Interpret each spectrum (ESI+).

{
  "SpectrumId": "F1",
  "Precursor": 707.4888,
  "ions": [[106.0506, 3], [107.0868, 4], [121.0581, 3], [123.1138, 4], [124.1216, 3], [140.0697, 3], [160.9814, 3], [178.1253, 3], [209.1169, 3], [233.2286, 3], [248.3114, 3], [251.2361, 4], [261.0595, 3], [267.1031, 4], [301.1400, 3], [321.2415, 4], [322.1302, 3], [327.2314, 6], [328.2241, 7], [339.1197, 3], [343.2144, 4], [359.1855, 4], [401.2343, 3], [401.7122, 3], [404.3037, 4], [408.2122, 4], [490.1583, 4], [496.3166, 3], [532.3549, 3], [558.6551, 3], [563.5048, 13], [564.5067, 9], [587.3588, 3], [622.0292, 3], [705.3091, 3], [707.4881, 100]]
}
By mass alone: 107.0868 C8H11+. Eluted at 7.5 min.

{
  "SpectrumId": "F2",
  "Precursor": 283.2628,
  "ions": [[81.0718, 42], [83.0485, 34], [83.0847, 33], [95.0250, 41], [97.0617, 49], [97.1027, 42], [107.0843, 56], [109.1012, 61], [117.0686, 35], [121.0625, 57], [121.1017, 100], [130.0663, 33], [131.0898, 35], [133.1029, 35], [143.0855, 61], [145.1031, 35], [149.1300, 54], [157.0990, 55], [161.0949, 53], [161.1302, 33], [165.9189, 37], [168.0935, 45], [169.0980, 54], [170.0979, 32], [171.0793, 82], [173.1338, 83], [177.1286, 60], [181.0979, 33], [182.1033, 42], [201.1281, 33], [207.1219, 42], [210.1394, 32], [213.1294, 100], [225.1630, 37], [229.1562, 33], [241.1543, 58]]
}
The ion is C18H35O2+. A better scan would help confirm this. Much of the strong signal is not assigned to this ion. Eluted at 8.0 min.

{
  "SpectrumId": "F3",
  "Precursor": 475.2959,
  "ions": [[86.0973, 3], [133.0912, 3], [134.0016, 4], [154.0765, 3], [167.0938, 4], [170.8844, 5], [185.0930, 3], [199.0802, 3], [201.0764, 3], [222.2292, 3], [231.0777, 5, "C10H16O4P+"], [233.1248, 3], [251.0459, 100, "C12H12O4P+"], [252.0501, 12], [252.1855, 3], [263.1934, 4], [270.1885, 3], [278.1400, 3], [290.2598, 3], [302.7729, 3], [306.1267, 4], [307.1100, 80, "C16H20O4P+"], [308.1086, 15], [310.1673, 3], [321.2427, 4], [334.2435, 4], [363.1714, 82, "C20H28O4P+"], [364.1728, 29], [365.1763, 7], [370.1516, 4], [385.1228, 4], [417.3271, 3], [419.2327, 4, "C24H36O4P+ (loss of C4H8)"], [420.2376, 5], [441.3824, 3], [475.3022, 5, "C28H44O4P+ (precursor)"]]
}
[M+H]+ of C28H43O4P; best candidate, uncertain: bis(2,4-ditert-butylphenyl) hydrogen phosphate, CC(C)(C)c1ccc(OP(=O)(O)Oc2ccc(C(C)(C)C)cc2C(C)(C)C)c(C(C)(C)C)c1. Class: Organic phosphoric acids and derivatives. Eluted at 8.1 min.
Ranked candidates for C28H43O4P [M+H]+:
- bis(2,4-ditert-butylphenyl) hydrogen phosphate, CC(C)(C)c1ccc(OP(=O)(O)Oc2ccc(C(C)(C)C)cc2C(C)(C)C)c(C(C)(C)C)c1, p=0.53
- none of these, p=0.47

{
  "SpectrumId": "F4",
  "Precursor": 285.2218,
  "ions": [[93.0702, 8, "C7H9+"], [105.0683, 12, "C8H9+"], [106.0711, 10], [107.0845, 18, "C8H11+"], [111.0789, 7, "C7H11O+"], [119.0842, 7, "C9H11+"], [121.0647, 6, "C8H9O+"], [123.0808, 11, "C8H11O+"], [128.0656, 7], [129.0775, 7], [133.1011, 16, "C10H13+"], [141.0714, 6, "C11H9+"], [143.0828, 10], [144.0546, 6], [145.0983, 12], [147.1164, 9, "C11H15+"], [151.1090, 6], [156.0957, 10], [159.0824, 8, "C11H11O+"], [161.0970, 8, "C11H13O+"], [163.1063, 13], [169.1013, 6, "C13H13+"], [171.0793, 8, "C12H11O+"], [171.1105, 6], [173.1301, 6], [175.1539, 7], [177.1254, 8], [182.1061, 6], [187.1498, 7, "C14H19+ (loss of C6H10O)"], [201.1280, 29, "C14H17O+ (loss of C6H12)"], [203.1704, 6], [213.1817, 6], [224.1534, 7], [225.1667, 6], [267.2119, 8, "C20H27+ (loss of H2O)"], [285.2205, 100, "C20H29O+ (precursor)"]]
}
Tentative composition C20H29O+. Eluted at 7.8 min.
Ranked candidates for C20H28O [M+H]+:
- Delanterone, CC1CC(=O)C=C2CCC3C4CC=CC4(C)CCC3C21C, p=0.07
- 3,4-didehydro retinol, CC(C=CC1=C(C)C=CCC1(C)C)=CC=CC(C)=CCO, p=0.04
- none of these, p=0.89

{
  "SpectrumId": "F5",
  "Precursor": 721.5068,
  "ions": [[81.0732, 6], [86.0956, 5], [87.9368, 9], [95.0900, 7], [109.1015, 7, "C8H13+"], [112.1289, 5], [123.1183, 5, "C9H15+"], [133.0844, 9], [135.1245, 5], [196.0153, 5], [227.0884, 6, "C18H11+"], [231.2741, 5], [237.2198, 5, "C16H29O+"], [294.2457, 5], [308.2903, 5], [313.2704, 6, "C19H37O3+"], [347.1651, 5], [349.2645, 6], [352.2538, 6], [362.3116, 6], [365.2764, 5], [412.2303, 6], [425.1967, 5, "C18H34O9P+"], [435.3602, 5, "C24H52O4P+"], [443.2844, 6], [471.1935, 6], [483.5359, 5], [506.3126, 6], [518.2300, 5], [575.9401, 5], [577.5151, 48], [578.5240, 32], [579.5170, 19], [599.7903, 6], [719.5386, 5], [721.5054, 100, "C38H74O10P+ (precursor)"]]
}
Tentative composition C38H74O10P+. Eluted at 7.9 min.

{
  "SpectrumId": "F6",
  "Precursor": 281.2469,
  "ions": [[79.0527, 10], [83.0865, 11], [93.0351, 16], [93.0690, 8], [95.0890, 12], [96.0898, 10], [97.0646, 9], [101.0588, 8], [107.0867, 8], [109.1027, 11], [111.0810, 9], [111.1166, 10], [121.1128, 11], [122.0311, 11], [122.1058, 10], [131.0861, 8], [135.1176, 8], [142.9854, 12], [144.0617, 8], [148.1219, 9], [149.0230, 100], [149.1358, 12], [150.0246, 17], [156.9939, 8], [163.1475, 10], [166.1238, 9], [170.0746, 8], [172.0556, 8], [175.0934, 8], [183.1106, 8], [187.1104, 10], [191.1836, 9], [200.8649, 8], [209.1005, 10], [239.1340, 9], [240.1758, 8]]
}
Tentative composition C18H33O2+. A better scan would help confirm this. Much of the strong signal is not assigned to this ion. Eluted at 7.4 min.

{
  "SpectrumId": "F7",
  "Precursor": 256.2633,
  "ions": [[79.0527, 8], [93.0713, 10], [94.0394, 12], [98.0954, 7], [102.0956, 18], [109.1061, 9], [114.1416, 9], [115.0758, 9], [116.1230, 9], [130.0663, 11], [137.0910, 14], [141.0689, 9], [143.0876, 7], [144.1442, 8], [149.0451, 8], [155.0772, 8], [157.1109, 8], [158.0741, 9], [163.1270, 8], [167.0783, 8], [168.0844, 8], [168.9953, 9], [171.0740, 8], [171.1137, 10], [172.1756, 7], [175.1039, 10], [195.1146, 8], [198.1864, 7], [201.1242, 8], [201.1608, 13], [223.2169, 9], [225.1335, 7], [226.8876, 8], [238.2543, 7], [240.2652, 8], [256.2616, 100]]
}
Tentative composition C16H34NO+. A better scan would help confirm this. Eluted at 8.0 min.

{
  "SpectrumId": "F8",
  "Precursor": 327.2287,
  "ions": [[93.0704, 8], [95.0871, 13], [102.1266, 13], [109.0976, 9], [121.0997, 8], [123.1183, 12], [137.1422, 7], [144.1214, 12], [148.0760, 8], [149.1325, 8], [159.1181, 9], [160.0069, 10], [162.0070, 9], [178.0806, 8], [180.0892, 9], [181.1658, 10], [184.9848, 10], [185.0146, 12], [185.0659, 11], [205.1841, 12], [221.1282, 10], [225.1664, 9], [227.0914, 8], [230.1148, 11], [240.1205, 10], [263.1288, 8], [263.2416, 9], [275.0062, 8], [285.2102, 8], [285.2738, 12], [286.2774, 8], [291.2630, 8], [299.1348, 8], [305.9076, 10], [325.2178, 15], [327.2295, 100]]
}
The ion is C20H32NaO2+. Another ion of the same compound would help confirm this. Eluted at 7.9 min.

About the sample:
Source given for the study: environmental samples
Mass spectrometer: maXis
Preparation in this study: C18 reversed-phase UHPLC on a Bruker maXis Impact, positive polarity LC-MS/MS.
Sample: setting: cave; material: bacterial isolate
Project: Cave Bacteria Metabolic Profiling
Keywords: Cave Bacteria
